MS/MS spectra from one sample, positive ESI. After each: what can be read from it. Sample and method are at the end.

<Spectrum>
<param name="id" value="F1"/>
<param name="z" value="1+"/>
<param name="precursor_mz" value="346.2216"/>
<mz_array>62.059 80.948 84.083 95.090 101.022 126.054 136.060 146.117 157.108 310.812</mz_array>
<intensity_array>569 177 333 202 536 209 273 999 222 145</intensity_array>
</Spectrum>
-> By mass alone: 157.108 C6H13N4O+, 62.059 C2H8NO+. No formula scored well. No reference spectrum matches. Elutes at 8.8 min.

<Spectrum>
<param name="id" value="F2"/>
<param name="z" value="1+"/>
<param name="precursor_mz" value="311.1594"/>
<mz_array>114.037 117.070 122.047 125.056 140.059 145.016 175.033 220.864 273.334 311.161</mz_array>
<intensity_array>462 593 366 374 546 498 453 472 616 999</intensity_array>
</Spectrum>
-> By mass alone: 117.070 C9H9+. No formula scored well. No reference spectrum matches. Elutes at 8.6 min.

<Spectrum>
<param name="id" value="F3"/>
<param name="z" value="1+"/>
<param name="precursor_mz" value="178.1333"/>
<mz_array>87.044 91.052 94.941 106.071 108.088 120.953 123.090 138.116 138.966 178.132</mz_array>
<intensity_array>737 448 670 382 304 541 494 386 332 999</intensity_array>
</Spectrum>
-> No formula scored well. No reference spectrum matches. Elutes at 8.8 min.

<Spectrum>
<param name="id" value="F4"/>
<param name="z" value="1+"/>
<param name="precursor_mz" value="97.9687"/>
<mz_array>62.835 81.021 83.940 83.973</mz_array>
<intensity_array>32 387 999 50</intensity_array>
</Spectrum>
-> Reads as inorganic or metal-containing ion. This scan alone may not settle the call. (p = 0.74). Elutes at 8.6 min.

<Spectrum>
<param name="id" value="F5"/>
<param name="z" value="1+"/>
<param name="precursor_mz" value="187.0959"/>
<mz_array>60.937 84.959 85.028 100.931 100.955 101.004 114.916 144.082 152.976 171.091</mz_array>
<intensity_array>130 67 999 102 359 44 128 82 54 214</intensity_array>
<assignment>"" "" "C4H5O2+ loss of C5H10O2" "" "" "" "" "" "" ""</assignment>
</Spectrum>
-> Best ion formula, uncertain: C9H15O4+. (p = 0.67). Elutes at 9.0 min.

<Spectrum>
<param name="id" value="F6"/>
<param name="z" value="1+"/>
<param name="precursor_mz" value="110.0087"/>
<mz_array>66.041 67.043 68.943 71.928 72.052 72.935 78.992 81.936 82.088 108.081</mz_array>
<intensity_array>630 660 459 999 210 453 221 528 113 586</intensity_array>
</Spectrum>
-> Reads as inorganic or metal-containing ion. This scan alone may not settle the call. (p = 0.78). Elutes at 8.8 min.

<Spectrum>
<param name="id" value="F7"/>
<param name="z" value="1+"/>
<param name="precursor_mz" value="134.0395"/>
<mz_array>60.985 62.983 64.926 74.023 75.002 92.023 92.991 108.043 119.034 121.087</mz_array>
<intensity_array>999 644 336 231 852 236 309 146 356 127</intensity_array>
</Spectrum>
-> No formula scored well. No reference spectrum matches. Elutes at 8.7 min.

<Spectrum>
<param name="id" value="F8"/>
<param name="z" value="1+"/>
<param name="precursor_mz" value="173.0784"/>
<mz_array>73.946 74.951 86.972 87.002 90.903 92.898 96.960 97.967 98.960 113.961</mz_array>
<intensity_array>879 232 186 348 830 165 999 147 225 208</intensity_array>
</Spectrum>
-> Reads as inorganic or metal-containing ion. This scan alone may not settle the call. (p = 0.78). Elutes at 8.7 min.

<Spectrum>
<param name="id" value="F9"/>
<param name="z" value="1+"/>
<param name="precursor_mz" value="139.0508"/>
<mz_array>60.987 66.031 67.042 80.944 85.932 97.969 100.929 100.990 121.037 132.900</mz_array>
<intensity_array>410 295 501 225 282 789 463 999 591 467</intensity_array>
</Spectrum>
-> Best ion formula, uncertain: C6H7N2O2+. This scan alone may not settle the call. Much of the strong signal is not assigned to this ion. Elutes at 9.0 min.

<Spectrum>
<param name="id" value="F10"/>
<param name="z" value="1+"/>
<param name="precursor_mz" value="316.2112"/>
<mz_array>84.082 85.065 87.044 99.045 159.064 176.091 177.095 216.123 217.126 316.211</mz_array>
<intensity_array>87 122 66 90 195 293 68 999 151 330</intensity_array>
<assignment>"" "C5H9O+" "C4H7O2+" "" "C7H11O4+ loss of C9H19NO" "C7H14NO4+ loss of C9H16O" "" "C10H18NO4+ loss of C6H12O" "" "C16H30NO5+ (precursor)"</assignment>
</Spectrum>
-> Tentatively COC(=O)CCC(=O)OCCN1C(C)(C)CC(O)CC1(C)C (C16H29NO5, [M+H]+). (p = 0.64). Elutes at 8.7 min.
Chance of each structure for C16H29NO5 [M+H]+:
64% COC(=O)CCC(=O)OCCN1C(C)(C)CC(O)CC1(C)C
6% C=C(CC(=O)OC)OOCCN1C(C)(C)CC(O)CC1(C)C
3% COC(=O)CCC(=O)OCCN1C(C)(C)CCC(O)C1(C)C
27% not listed

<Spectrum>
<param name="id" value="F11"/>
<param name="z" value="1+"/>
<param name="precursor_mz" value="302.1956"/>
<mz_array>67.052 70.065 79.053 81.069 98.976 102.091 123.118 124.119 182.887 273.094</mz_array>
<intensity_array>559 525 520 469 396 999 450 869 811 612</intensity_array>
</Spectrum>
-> Best ion formula, uncertain: C15H28NO5+. Much of the strong signal is not assigned to this ion. Elutes at 8.6 min.

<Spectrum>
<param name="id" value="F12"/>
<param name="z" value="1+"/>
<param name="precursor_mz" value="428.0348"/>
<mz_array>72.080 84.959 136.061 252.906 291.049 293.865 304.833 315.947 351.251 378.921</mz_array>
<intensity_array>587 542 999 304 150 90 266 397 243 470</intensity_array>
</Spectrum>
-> Best ion formula, uncertain: C10H16N5O10P2+. Elutes at 8.5 min.

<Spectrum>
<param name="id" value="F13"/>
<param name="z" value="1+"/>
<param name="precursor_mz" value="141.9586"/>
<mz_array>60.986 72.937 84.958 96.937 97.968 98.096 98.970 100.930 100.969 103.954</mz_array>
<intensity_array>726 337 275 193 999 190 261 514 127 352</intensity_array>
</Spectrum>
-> Reads as inorganic or metal-containing ion. (p = 0.80). Elutes at 8.5 min.

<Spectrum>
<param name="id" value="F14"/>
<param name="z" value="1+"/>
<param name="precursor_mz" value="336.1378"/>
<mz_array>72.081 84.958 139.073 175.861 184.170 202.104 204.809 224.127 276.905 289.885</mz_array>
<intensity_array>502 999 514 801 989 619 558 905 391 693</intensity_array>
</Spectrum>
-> By mass alone: 72.081 C4H10N+. No formula scored well. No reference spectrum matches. Elutes at 8.9 min.

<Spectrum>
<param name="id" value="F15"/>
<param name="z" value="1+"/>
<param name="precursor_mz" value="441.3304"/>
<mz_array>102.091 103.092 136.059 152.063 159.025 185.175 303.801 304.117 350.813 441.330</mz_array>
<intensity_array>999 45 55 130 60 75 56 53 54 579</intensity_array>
<assignment>"C5H12NO+" "" "" "C12H8+•" "" "" "" "" "" "C24H45N2O5+ (precursor)"</assignment>
</Spectrum>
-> Best ion formula, uncertain: C24H45N2O5+. This scan alone may not settle the call. (p = 0.77). Elutes at 8.8 min.

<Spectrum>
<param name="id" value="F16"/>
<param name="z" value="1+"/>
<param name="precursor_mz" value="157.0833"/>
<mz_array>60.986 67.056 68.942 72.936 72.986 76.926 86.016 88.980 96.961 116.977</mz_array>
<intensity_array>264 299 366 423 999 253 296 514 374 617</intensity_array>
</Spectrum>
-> Reads as inorganic or metal-containing ion. This scan alone may not settle the call. (p = 0.78). Elutes at 9.0 min.

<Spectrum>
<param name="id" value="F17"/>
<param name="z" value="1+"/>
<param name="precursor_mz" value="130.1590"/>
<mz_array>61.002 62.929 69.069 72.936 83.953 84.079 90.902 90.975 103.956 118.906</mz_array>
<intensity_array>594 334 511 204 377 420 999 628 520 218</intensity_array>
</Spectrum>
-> Best ion formula, uncertain: C8H20N+. Much of the strong signal is not assigned to this ion. Elutes at 8.7 min.

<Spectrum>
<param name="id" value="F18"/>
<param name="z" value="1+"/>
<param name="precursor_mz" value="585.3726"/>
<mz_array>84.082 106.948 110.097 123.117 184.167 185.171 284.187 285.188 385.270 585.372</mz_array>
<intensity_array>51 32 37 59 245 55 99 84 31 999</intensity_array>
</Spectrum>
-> By mass alone: 123.117 C9H15+, 84.082 C5H10N+. No formula scored well. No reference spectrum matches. Elutes at 8.9 min.

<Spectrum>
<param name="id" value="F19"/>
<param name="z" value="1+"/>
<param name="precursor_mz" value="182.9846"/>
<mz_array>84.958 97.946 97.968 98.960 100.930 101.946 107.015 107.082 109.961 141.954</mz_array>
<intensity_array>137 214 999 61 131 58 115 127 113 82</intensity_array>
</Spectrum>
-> Reads as inorganic or metal-containing ion. This scan alone may not settle the call. (p = 0.78). Elutes at 8.8 min.

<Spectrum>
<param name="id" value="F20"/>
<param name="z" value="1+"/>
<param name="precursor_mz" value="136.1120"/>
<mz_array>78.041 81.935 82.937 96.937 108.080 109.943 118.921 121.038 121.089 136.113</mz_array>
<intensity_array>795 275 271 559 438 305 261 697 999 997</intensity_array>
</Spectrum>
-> Ion formula C9H14N+; adduct and structure open. Much of the strong signal is not assigned to this ion. Elutes at 8.7 min.

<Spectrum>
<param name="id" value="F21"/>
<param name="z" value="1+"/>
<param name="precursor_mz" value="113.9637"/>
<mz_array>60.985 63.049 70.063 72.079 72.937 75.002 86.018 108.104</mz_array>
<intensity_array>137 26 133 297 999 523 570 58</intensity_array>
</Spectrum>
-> Reads as inorganic or metal-containing ion. (p = 0.80). Elutes at 8.8 min.

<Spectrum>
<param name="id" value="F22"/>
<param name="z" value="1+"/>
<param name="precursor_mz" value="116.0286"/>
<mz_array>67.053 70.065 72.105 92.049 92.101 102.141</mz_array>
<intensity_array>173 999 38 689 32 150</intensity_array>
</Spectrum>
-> No formula scored well. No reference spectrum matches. Elutes at 8.6 min.

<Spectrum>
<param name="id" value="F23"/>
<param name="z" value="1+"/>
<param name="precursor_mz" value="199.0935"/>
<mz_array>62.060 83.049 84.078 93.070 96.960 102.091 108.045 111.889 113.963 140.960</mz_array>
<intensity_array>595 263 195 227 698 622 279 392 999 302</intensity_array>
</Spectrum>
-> By mass alone: 62.060 C2H8NO+. No formula scored well. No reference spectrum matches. Elutes at 8.6 min.

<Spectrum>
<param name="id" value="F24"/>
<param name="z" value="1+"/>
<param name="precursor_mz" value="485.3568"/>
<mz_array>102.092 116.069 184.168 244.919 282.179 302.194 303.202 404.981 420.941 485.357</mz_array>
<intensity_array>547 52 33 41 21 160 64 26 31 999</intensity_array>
<assignment>"C5H12NO+" "" "" "" "" "" "" "" "" "C26H49N2O6+ (precursor)"</assignment>
</Spectrum>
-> Best ion formula, uncertain: C26H49N2O6+. This scan alone may not settle the call. (p = 0.74). Elutes at 8.6 min.

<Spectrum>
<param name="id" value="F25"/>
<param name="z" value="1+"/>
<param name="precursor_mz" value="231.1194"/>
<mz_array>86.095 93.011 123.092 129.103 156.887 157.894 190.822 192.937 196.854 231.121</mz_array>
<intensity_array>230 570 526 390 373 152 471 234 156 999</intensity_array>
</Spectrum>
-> No formula scored well. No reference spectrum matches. Elutes at 8.6 min.

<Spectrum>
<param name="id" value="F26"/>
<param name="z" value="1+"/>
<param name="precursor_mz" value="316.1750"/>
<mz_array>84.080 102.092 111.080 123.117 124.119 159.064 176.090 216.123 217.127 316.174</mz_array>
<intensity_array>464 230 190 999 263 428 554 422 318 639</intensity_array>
<assignment>"C5H10N+" "C5H12NO+" "C7H11O+" "C9H15+ loss of C6H11NO6" "" "" "" "C10H18NO4+ loss of C5H8O2" "" "C15H26NO6+ (precursor)"</assignment>
</Spectrum>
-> Best ion formula, uncertain: C15H26NO6+. This scan alone may not settle the call. (p = 0.80). Elutes at 8.9 min.

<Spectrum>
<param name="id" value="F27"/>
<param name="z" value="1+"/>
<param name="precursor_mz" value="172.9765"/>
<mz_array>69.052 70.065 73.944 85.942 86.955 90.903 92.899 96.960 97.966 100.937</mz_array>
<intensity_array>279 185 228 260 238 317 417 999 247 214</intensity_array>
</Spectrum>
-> Reads as inorganic or metal-containing ion. (p = 0.65). Elutes at 8.5 min.

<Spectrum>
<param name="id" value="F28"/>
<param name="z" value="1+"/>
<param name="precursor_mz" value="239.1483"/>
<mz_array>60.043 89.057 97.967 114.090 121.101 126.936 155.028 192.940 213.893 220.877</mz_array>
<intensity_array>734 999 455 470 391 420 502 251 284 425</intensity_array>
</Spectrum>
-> Best ion formula, uncertain: C10H23O6+. This scan alone may not settle the call. Much of the strong signal is not assigned to this ion. Elutes at 8.7 min.

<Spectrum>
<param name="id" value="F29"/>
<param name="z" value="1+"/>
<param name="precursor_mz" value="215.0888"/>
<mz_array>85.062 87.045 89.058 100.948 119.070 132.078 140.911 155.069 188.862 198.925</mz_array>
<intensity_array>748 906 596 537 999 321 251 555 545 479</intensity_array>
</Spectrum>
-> By mass alone: 119.070 C5H11O3+, 87.045 C4H7O2+. No formula scored well. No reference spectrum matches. Elutes at 8.6 min.

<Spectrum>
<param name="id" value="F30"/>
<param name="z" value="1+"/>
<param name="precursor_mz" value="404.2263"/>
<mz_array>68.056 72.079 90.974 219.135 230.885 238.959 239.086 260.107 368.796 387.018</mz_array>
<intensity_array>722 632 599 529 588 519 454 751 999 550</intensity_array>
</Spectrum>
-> No formula scored well. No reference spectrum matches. Elutes at 8.9 min.

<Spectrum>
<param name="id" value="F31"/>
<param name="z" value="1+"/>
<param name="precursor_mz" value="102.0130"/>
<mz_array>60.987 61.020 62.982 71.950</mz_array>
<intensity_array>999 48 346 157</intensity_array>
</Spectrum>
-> Reads as inorganic or metal-containing ion. This scan alone may not settle the call. (p = 0.77). Elutes at 9.0 min.

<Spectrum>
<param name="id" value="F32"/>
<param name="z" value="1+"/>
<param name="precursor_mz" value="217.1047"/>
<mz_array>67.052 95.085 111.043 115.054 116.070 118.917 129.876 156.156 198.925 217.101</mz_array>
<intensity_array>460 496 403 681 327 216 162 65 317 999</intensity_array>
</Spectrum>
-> By mass alone: 115.054 C9H7+, 95.085 C7H11+. No formula scored well. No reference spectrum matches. Elutes at 8.5 min.

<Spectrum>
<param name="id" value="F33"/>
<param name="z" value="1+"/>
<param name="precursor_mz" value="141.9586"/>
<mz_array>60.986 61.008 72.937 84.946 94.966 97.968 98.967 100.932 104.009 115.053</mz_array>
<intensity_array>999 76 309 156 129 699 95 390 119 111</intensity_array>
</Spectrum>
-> Reads as inorganic or metal-containing ion. (p = 0.80). Elutes at 9.0 min.

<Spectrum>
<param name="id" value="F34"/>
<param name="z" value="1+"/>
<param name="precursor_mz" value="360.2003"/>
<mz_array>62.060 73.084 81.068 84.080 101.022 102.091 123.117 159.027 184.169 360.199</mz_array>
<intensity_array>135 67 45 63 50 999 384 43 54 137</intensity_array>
<assignment>"C2H8NO+" "" "" "C5H10N+" "" "C5H12NO+" "C9H15+" "" "C11H22NO+ loss of C6H8O6" "C17H30NO7+ (precursor)"</assignment>
</Spectrum>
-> Best ion formula, uncertain: C17H30NO7+. This scan alone may not settle the call. (p = 0.75). Elutes at 8.6 min.

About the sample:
Organism or sample type: Homo sapiens
MS platform: 6540 Q-TOF LC/MS
Study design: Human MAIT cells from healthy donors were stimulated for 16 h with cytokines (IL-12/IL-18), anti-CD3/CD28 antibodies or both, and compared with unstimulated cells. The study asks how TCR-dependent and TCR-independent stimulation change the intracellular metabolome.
Run details: material: MAIT cells (CD161+ TCR Va7.2+), intracellular extract; time: 16 h; treatment: IL-12/IL-18 plus anti-CD3/CD28
Project: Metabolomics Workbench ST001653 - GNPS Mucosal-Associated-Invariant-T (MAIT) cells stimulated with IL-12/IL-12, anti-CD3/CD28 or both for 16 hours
